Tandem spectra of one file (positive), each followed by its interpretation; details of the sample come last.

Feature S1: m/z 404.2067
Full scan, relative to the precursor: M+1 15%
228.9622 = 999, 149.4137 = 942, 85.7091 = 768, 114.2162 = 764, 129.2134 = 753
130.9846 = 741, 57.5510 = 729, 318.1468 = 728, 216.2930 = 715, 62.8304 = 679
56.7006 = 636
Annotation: Tentative composition C22H30NO6+. This scan alone may not settle the call. Much of the strong signal is not assigned to this ion. RT = 20.6 min CE 23.

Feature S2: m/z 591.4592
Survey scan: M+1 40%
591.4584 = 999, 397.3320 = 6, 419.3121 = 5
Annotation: Fragments: 419.3121 C24H44NaO4+, 397.3320 C24H45O4+. Tentative composition C34H64NaO6+. RT = 20.6 min CE 23.

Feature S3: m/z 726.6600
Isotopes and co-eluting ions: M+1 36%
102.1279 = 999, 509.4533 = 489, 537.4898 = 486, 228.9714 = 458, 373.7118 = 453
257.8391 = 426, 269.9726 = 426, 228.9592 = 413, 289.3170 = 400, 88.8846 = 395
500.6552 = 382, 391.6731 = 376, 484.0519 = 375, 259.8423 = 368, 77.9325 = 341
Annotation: Tentative composition C44H88NO6+. RT = 20.6 min CE 23.

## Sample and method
Organism: Homo sapiens
Instrument: Thermo Orbitrap Exploris 240
Study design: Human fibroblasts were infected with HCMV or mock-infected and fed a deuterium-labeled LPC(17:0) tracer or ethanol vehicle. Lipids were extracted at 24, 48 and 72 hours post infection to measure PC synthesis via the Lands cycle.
Sample metadata: time: 72 hours post infection; material: cultured fibroblast cells; treatment: mock infection; strain: HFF-hTERT fibroblasts
Title: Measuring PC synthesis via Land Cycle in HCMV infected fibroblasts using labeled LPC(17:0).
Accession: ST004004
